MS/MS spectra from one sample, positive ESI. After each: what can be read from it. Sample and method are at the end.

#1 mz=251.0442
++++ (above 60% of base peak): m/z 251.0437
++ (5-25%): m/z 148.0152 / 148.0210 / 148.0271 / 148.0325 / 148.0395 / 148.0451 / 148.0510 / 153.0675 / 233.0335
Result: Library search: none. Formula: undetermined. Precursor loses H2O to 233.0335, H3PO4 to 153.0675. Retention 625 s.

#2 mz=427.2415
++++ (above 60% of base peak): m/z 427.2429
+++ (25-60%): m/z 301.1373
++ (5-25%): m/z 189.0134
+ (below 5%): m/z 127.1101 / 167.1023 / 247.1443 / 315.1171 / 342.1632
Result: C24H36NaO5+; most likely C24H36O5 as [M+Na]+. No structure assigned. Estimated probability 0.85. Retention 642 s.
Peak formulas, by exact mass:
127.1101 = C8H15O+
167.1023 = C8H16NaO2+
189.0134 = C8H6NaO4+
301.1373 = C16H22NaO4+
315.1171 = C16H20NaO5+
427.2429 = C24H36NaO5+ precursor
Possible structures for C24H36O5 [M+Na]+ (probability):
2-O-octanoyl 1-O-octyl benzene-1,2-dicarboxylate, CCCCCCCCOC(=O)c1ccccc1C(=O)OC(=O)CCCCCCC: 11%
CCCCC(CC)COC(=O)c1ccccc1C(=O)OCC(CC)CCC(C)=O (in silico): 6%
something else: 83%

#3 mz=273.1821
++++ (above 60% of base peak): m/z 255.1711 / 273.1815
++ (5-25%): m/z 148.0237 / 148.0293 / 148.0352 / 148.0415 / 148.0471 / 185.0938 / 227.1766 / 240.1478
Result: C18H25O2+; most likely C18H24O2 as [M+H]+. No structure assigned. Estimated probability 0.85. Retention 592 s.
Peak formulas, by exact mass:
185.0938 = C13H13O+ (loss of C5H12O)
227.1766 = C17H23+ (loss of CH2O2)
240.1478 = C17H20O+•
255.1711 = C18H23O+ (loss of H2O)
273.1815 = C18H25O2+ precursor
Possible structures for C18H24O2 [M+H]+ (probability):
Galaxolidone, CC1COC(=O)c2cc3c(cc21)C(C)(C)C(C)C3(C)C: 20%
something else: 80%

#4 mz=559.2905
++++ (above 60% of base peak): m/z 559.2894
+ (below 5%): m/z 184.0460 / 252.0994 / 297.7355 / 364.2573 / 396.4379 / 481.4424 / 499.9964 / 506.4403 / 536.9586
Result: Best ion formula, uncertain: C33H45NaO4P+. This ion alone may not settle the call. Retention 735 s.

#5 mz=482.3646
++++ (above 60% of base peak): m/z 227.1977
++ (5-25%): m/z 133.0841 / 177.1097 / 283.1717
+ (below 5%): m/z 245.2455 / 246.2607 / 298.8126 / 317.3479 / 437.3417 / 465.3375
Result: Likely CCCCCCCCCCCC(=O)OCCOCCOCCOCCOCCOCCO or a close isomer (C24H48O8, [M+NH4]+). Estimated probability 0.74. Retention 603 s.
Peak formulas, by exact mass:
133.0841 = C6H13O3+
177.1097 = C8H17O4+
227.1977 = C14H27O2+
283.1717 = C12H27O7+
Possible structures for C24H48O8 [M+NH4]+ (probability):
CCCCCCCCCCCC(=O)OCCOCCOCCOCCOCCOCCO: 74%
something else: 26%

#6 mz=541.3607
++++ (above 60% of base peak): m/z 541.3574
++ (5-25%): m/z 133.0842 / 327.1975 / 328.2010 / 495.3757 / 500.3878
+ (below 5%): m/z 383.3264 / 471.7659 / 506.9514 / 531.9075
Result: Ion formula C32H54KO4+; adduct and structure open. This ion alone may not settle the call. Retention 721 s.

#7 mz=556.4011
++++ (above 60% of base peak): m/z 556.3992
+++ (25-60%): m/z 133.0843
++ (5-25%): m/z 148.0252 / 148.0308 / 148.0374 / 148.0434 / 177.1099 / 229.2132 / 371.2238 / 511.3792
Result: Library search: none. Formula candidates: C27H58NO10+ 0.16. Precursor loses CH3NO to 511.3792. Low-mass fragments fit 133.0843 C6H13O3+. Commonly read as 133.0843 (polyethylene glycol unit), though other structures fit. Retention 589 s.

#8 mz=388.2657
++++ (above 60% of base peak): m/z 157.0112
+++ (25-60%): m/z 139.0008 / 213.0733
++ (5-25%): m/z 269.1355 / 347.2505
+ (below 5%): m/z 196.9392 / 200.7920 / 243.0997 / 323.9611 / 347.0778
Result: Best ion formula, uncertain: C20H38NO6+. This ion alone may not settle the call. Estimated probability 0.54. Retention 601 s.
Peak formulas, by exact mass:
157.0112 = C6H5O5+
213.0733 = C10H13O5+

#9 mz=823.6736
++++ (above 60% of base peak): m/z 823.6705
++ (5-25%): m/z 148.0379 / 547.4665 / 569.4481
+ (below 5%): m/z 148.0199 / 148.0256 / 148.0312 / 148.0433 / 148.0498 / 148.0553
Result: Best ion formula, uncertain: C53H91O6+. Retention 822 s.

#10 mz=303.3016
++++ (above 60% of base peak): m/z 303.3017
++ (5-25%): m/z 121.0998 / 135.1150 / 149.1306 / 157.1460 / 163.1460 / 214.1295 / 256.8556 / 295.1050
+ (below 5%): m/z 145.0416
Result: Best ion formula, uncertain: C22H39+. Possibly formed in the source. Retention 729 s.

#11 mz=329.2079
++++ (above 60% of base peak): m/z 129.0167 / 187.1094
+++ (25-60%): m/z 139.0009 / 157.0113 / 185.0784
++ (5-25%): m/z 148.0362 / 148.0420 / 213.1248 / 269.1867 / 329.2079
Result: Best ion formula, uncertain: C21H29O3+. This spectrum alone may not be enough to confirm it. Some main peaks are unassigned, so the spectrum may be mixed. Retention 610 s.

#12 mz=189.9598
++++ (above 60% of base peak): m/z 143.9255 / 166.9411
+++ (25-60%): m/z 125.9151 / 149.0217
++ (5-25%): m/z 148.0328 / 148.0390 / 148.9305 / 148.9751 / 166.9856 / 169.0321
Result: Likely inorganic or metal-containing ion. Estimated probability 0.80. Retention 893 s.

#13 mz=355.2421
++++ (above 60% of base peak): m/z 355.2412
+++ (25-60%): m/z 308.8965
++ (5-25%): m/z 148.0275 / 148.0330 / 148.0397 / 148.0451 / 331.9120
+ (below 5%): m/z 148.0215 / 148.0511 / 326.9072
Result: Best ion formula, uncertain: C18H36NaO5+. This ion alone may not settle the call. Retention 605 s.

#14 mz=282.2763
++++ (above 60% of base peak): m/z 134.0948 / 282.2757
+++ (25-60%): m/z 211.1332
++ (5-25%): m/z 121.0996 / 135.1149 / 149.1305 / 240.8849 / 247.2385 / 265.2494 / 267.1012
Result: Ion formula C18H36NO+; adduct and structure open. Retention 614 s.

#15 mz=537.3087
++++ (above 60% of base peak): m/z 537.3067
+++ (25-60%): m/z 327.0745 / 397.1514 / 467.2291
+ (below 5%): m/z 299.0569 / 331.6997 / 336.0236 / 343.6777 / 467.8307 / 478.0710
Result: Best ion formula, uncertain: C33H46O4P+. Likely class: Organic phosphoric acids and derivatives. Estimated probability 0.81. Retention 736 s.
Peak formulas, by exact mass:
327.0745 = C18H16O4P+
397.1514 = C23H26O4P+
467.2291 = C28H36O4P+ (loss of C5H10)
537.3067 = C33H46O4P+ precursor
Possible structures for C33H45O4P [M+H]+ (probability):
tris[4-(2-methylbutan-2-yl)phenyl] phosphate, CCC(C)(C)c1ccc(OP(=O)(Oc2ccc(C(C)(C)CC)cc2)Oc2ccc(C(C)(C)CC)cc2)cc1: 36%
tris[2-(2-methylbutan-2-yl)phenyl] phosphate, CCC(C)(C)c1ccccc1OP(=O)(Oc1ccccc1C(C)(C)CC)Oc1ccccc1C(C)(C)CC: 10%
tris(2-pentylphenyl) phosphate, CCCCCc1ccccc1OP(=O)(Oc1ccccc1CCCCC)Oc1ccccc1CCCCC: 4%
tris(4-pentylphenyl) phosphate, CCCCCc1ccc(OP(=O)(Oc2ccc(CCCCC)cc2)Oc2ccc(CCCCC)cc2)cc1: 4%
something else: 46%

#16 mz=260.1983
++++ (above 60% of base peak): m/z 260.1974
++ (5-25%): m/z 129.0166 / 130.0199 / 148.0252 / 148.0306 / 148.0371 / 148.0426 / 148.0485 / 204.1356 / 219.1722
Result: Best ion formula, uncertain: C17H26NO+. Retention 587 s.

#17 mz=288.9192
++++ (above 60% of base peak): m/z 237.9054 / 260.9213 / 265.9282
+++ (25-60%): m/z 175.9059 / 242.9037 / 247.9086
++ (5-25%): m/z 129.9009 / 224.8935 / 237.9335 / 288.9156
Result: Likely inorganic or metal-containing ion. Estimated probability 0.80. Retention 832 s.

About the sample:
Instrument: Orbitrap Fusion
Run type: blank
Method: positive mode MS2, Orbitrap Fusion
Data set: DOM Interlab-LCMS 2021 - lab20
Accession: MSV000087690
